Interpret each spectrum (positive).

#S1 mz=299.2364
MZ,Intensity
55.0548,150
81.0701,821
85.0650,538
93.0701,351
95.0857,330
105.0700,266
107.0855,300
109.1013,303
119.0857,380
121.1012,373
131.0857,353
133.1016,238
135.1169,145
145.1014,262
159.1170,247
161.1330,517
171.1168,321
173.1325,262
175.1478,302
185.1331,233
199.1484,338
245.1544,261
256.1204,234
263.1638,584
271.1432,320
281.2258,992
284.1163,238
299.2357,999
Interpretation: Tentatively 5beta-pregnan-3,20-dione, CC(=O)C1CCC2C3CCC4CC(=O)CCC4(C)C3CCC12C (C21H32O2, [M+H-H2O]+). Class: Steroids and steroid derivatives. (p = 0.55). Elutes at 4.4 min.
Peak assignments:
55.0548 C4H7+
81.0701 C6H9+
85.0650 C5H9O+
93.0701 C7H9+
95.0857 C7H11+
105.0700 C8H9+
107.0855 C8H11+
109.1013 C8H13+
119.0857 C9H11+
121.1012 C9H13+
131.0857 C10H11+
133.1016 C10H13+
135.1169 C10H15+
145.1014 C11H13+
159.1170 C12H15+
161.1330 C12H17+
171.1168 C13H15+
173.1325 C13H17+
175.1478 C13H19+
185.1331 C14H17+
199.1484 C15H19+
281.2258 C21H29+ loss of H2O
299.2357 C21H31O+ (precursor)
Ranked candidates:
5beta-pregnan-3,20-dione, CC(=O)C1CCC2C3CCC4CC(=O)CCC4(C)C3CCC12C as [M+H-H2O]+ 55%
C=C1CCCCC1=CC=C1CCCC2(C)C(C(C)=O)CCC12 as [M+H]+ 8%
CC(=O)C1CCC2C3CC=C4C=CCCC4(C)C3CCC12C as [M+H]+ 7%
none of these 30%

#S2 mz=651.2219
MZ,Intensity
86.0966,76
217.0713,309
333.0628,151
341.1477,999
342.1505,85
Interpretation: Tentative formulas, best first: C24H40N2NaO17+, score 0.13. Small ions: 86.0966 C5H12N+. Elutes at 3.6 min.

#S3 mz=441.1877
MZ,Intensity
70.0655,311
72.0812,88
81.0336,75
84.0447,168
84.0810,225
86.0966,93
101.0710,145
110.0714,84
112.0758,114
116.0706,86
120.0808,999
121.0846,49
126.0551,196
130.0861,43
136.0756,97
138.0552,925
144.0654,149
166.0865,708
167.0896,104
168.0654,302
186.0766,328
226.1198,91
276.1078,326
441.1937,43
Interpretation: C20H29N2O9+; most likely C20H28N2O9 as [M+H]+. No structure assigned. (p = 0.76). Elutes at 0.5 min.
Peak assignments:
70.0655 C4H8N+
72.0812 C4H10N+
81.0336 C5H5O+
84.0447 C4H6NO+
84.0810 C5H10N+
86.0966 C5H12N+
101.0710 C4H9N2O+
112.0758 C6H10NO+
116.0706 C5H10NO2+
120.0808 C8H10N+
126.0551 C6H8NO2+
130.0861 C6H12NO2+
136.0756 C8H10NO+
138.0552 C7H8NO2+
144.0654 C6H10NO3+
166.0865 C9H12NO2+
168.0654 C8H10NO3+
186.0766 C8H12NO4+
276.1078 C11H18NO7+
Ranked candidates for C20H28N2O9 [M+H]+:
CC(=O)NC1C(O)OC(CO)C(O)C1OC(C)C(=O)NC(Cc1ccccc1)C(=O)O (in silico) 12%
none of these 88%

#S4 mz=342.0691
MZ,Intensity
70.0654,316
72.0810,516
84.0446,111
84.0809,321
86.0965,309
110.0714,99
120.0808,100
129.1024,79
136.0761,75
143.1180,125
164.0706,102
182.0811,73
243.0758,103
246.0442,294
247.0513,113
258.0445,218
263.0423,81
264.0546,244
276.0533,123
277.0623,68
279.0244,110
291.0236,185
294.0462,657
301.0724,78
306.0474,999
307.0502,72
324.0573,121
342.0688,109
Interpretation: Losses from the precursor: 2 H2O to 306.0474. Small ions: 136.0761 C8H10NO+, 129.1024 C6H13N2O+, 120.0808 C8H10N+, 86.0965 C5H12N+, 84.0809 C5H10N+, 84.0446 C4H6NO+, 72.0810 C4H10N+, 70.0654 C4H8N+. Elutes at 2.2 min.

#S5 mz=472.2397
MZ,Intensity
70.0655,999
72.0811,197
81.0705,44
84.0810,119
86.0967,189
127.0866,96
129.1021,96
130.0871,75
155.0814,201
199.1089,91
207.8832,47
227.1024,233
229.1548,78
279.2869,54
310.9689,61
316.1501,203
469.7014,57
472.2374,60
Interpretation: C20H34N5O8+; most likely C20H33N5O8 as [M+H]+. No structure assigned. A better scan would help confirm this. (p = 0.87). Elutes at 0.7 min.
Peak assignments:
70.0655 C4H8N+
72.0811 C4H10N+
81.0705 C6H9+
84.0810 C5H10N+
86.0967 C5H12N+
127.0866 C6H11N2O+
129.1021 C6H13N2O+
130.0871 C6H12NO2+
155.0814 C7H11N2O2+
199.1089 C9H15N2O3+
227.1024 C10H15N2O4+
229.1548 C11H21N2O3+
316.1501 C13H22N3O6+
472.2374 C20H34N5O8+ (precursor)

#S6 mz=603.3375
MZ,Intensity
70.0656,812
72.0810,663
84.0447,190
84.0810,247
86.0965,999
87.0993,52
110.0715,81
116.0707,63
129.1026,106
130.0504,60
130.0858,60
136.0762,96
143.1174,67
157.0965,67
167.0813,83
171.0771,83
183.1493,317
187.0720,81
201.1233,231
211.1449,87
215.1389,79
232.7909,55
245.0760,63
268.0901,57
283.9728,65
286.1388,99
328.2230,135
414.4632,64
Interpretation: Tentative composition C26H47N6O10+. This ion alone may not settle the call. (p = 0.68). Elutes at 2.5 min.
Peak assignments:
70.0656 C4H8N+
72.0810 C4H10N+
84.0447 C4H6NO+
84.0810 C5H10N+
86.0965 C5H12N+
110.0715 C5H8N3+
116.0707 C5H10NO2+
129.1026 C6H13N2O+
130.0504 C5H8NO3+
130.0858 C6H12NO2+
136.0762 C8H10NO+
143.1174 C7H15N2O+
157.0965 C7H13N2O2+
167.0813 C8H11N2O2+
171.0771 C7H11N2O3+
183.1493 C10H19N2O+
201.1233 C9H17N2O3+
211.1449 C11H19N2O2+
215.1389 C10H19N2O3+
245.0760 C9H13N2O6+
328.2230 C16H30N3O4+

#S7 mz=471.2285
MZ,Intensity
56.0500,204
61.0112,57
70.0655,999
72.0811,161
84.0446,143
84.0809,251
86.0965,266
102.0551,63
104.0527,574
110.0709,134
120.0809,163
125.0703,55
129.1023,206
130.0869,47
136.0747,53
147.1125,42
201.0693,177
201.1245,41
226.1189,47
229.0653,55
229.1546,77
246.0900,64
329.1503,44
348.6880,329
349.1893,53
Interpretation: Small ions: 120.0809 C8H10N+, 110.0709 C5H8N3+, 102.0551 C4H8NO2+, 86.0965 C5H12N+, 84.0809 C5H10N+, 84.0446 C4H6NO+, 72.0811 C4H10N+, 70.0655 C4H8N+, 56.0500 C3H6N+. Elutes at 2.1 min.

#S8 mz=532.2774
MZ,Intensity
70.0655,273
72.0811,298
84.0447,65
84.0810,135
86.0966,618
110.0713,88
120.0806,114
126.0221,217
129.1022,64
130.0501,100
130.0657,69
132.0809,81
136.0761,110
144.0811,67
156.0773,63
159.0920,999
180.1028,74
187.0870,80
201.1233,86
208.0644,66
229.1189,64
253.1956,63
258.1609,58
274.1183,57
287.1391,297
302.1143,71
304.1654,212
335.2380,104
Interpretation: Tentative composition C26H38N5O7+. (p = 0.53). Elutes at 3.3 min.
Peak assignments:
70.0655 C4H8N+
72.0811 C4H10N+
84.0447 C4H6NO+
84.0810 C5H10N+
86.0966 C5H12N+
110.0713 C5H8N3+
120.0806 C8H10N+
129.1022 C6H13N2O+
130.0501 C5H8NO3+
130.0657 C9H8N+
132.0809 C9H10N+
136.0761 C8H10NO+
144.0811 C10H10N+
156.0773 C6H10N3O2+
159.0920 C10H11N2+
180.1028 C10H14NO2+
187.0870 C11H11N2O+
201.1233 C9H17N2O3+
229.1189 C10H17N2O4+
253.1956 C19H25+
258.1609 C15H20N3O+
274.1183 C14H16N3O3+
287.1391 C16H19N2O3+
302.1143 C15H16N3O4+
304.1654 C16H22N3O3+

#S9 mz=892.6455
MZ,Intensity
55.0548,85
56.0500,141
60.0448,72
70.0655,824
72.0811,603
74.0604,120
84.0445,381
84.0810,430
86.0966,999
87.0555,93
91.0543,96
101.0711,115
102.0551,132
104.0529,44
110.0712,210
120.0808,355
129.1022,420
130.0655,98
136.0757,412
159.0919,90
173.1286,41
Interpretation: Small ions: 159.0919 C10H11N2+, 130.0655 C9H8N+, 120.0808 C8H10N+, 110.0712 C5H8N3+, 102.0551 C4H8NO2+, 101.0711 C4H9N2O+, 91.0543 C7H7+, 87.0555 C3H7N2O+, 86.0966 C5H12N+, 84.0810 C5H10N+, 84.0445 C4H6NO+, 74.0604 C3H8NO+, 72.0811 C4H10N+, 70.0655 C4H8N+, 60.0448 C2H6NO+, 56.0500 C3H6N+, 55.0548 C4H7+. Elutes at 4.7 min.

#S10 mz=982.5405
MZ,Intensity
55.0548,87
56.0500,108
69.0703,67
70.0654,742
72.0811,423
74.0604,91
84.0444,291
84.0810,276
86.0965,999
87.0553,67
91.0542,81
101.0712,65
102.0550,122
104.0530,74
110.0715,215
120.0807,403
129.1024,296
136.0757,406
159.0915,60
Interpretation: Tentative composition C52H72N9O10+. (p = 0.55). Elutes at 4.6 min.
Peak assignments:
55.0548 C4H7+
56.0500 C3H6N+
69.0703 C5H9+
70.0654 C4H8N+
72.0811 C4H10N+
74.0604 C3H8NO+
84.0444 C4H6NO+
84.0810 C5H10N+
86.0965 C5H12N+
87.0553 C3H7N2O+
91.0542 C7H7+
101.0712 C4H9N2O+
102.0550 C4H8NO2+
110.0715 C5H8N3+
120.0807 C8H10N+
129.1024 C6H13N2O+
136.0757 C8H10NO+
159.0915 C10H11N2+

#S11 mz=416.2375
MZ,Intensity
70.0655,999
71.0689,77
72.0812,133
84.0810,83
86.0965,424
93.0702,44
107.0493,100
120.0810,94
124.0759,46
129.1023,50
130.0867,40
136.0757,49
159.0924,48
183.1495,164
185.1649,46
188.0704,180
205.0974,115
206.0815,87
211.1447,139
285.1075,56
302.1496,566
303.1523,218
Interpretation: Tentative composition C22H31N4O4+. What was isolated is the M+1 isotope of that ion. (p = 0.60). Elutes at 3.2 min.

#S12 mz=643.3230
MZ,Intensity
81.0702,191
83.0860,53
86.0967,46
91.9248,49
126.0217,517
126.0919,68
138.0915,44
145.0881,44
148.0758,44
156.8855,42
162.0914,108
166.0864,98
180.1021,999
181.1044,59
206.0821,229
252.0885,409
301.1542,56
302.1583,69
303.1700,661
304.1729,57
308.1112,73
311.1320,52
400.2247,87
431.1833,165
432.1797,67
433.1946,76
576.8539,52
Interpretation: Tentative formulas, best first: C34H47N2O10+, score 0.09. Small ions: 126.0919 C7H12NO+, 83.0860 C6H11+, 81.0702 C6H9+. Elutes at 4.6 min.

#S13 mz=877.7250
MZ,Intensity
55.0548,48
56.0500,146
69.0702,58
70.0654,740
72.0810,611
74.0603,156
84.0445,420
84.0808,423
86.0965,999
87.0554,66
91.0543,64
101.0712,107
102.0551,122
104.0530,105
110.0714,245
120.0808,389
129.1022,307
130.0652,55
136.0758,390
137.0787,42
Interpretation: Small ions: 136.0758 C8H10NO+, 130.0652 C9H8N+, 120.0808 C8H10N+, 102.0551 C4H8NO2+, 101.0712 C4H9N2O+, 91.0543 C7H7+, 87.0554 C3H7N2O+, 86.0965 C5H12N+, 84.0808 C5H10N+, 84.0445 C4H6NO+, 74.0603 C3H8NO+, 72.0810 C4H10N+, 70.0654 C4H8N+, 69.0702 C5H9+, 56.0500 C3H6N+. Elutes at 4.6 min.

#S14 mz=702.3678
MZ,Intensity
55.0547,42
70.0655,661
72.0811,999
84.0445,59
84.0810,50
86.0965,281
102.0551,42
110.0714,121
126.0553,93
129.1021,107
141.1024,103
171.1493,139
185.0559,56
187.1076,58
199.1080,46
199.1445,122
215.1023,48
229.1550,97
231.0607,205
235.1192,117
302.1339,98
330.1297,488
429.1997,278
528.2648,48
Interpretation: Small ions: 141.1024 C7H13N2O+, 126.0553 C6H8NO2+, 86.0965 C5H12N+, 84.0810 C5H10N+, 84.0445 C4H6NO+, 72.0811 C4H10N+, 70.0655 C4H8N+. Elutes at 2.7 min.

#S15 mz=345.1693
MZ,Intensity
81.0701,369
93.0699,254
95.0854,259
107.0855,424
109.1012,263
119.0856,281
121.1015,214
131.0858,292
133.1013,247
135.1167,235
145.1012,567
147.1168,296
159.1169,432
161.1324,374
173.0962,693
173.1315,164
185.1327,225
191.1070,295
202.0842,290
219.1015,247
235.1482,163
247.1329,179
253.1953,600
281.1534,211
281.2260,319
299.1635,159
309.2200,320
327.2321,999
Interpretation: Ion formula C20H25O5+; adduct and structure open. (p = 0.99). Elutes at 4.0 min.
Peak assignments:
81.0701 C6H9+
93.0699 C7H9+
95.0854 C7H11+
107.0855 C8H11+
109.1012 C8H13+
119.0856 C9H11+
121.1015 C9H13+
131.0858 C10H11+
133.1013 C10H13+
135.1167 C10H15+
145.1012 C11H13+
147.1168 C11H15+
159.1169 C12H15+
161.1324 C12H17+
173.0962 C12H13O+
185.1327 C14H17+
191.1070 C12H15O2+
219.1015 C13H15O3+
235.1482 C18H19+
247.1329 C15H19O3+ loss of C5H6O2
281.1534 C19H21O2+ loss of CH2O2 + H2O
299.1635 C19H23O3+ loss of CH2O2

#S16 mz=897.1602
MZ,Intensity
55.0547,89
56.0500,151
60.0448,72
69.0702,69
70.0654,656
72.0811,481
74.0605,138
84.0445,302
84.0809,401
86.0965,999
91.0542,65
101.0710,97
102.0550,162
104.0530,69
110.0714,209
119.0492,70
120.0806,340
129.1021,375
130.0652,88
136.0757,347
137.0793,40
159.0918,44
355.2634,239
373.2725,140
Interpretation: Small ions: 130.0652 C9H8N+, 120.0806 C8H10N+, 102.0550 C4H8NO2+, 101.0710 C4H9N2O+, 91.0542 C7H7+, 86.0965 C5H12N+, 84.0809 C5H10N+, 84.0445 C4H6NO+, 74.0605 C3H8NO+, 72.0811 C4H10N+, 70.0654 C4H8N+, 69.0702 C5H9+, 60.0448 C2H6NO+, 56.0500 C3H6N+, 55.0547 C4H7+. Elutes at 4.6 min.

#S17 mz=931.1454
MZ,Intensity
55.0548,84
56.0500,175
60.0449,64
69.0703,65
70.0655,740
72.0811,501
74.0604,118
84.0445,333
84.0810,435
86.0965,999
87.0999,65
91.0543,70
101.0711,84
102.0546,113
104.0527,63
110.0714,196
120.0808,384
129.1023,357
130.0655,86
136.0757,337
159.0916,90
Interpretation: Small ions: 159.0916 C10H11N2+, 130.0655 C9H8N+, 120.0808 C8H10N+, 102.0546 C4H8NO2+, 101.0711 C4H9N2O+, 91.0543 C7H7+, 86.0965 C5H12N+, 84.0810 C5H10N+, 84.0445 C4H6NO+, 74.0604 C3H8NO+, 72.0811 C4H10N+, 70.0655 C4H8N+, 69.0703 C5H9+, 60.0449 C2H6NO+, 56.0500 C3H6N+, 55.0548 C4H7+. Elutes at 4.6 min.

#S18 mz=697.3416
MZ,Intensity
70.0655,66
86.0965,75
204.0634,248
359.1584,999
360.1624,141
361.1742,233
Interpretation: Small ions: 86.0965 C5H12N+, 70.0655 C4H8N+. Elutes at 3.3 min.

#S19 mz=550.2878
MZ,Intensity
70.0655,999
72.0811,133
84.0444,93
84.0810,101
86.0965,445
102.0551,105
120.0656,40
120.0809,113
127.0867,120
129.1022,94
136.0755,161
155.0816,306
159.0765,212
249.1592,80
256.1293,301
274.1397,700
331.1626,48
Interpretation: C26H40N5O8+; most likely C26H39N5O8 as [M+H]+. No structure assigned. Class: Polypeptides. (p = 0.79). Elutes at 2.3 min.
Peak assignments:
70.0655 C4H8N+
72.0811 C4H10N+
84.0444 C4H6NO+
84.0810 C5H10N+
86.0965 C5H12N+
102.0551 C4H8NO2+
120.0656 C4H10NO3+
120.0809 C8H10N+
127.0867 C6H11N2O+
129.1022 C6H13N2O+
136.0755 C8H10NO+
155.0816 C7H11N2O2+
159.0765 C6H11N2O3+
249.1592 C14H21N2O2+
256.1293 C11H18N3O4+
274.1397 C11H20N3O5+
Ranked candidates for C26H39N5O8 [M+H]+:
CC(C)CC(N)C(=O)NC(Cc1ccc(O)cc1)C(=O)N1CCCC1C(=O)NCC(=O)NC(C(=O)O)C(C)O (in silico) 11%
CC(C)CC(NC(=O)C(Cc1ccc(O)cc1)NC(=O)C1CCCN1C(=O)C(N)CO)C(=O)NC(C)C(=O)O 4%
none of these 85%
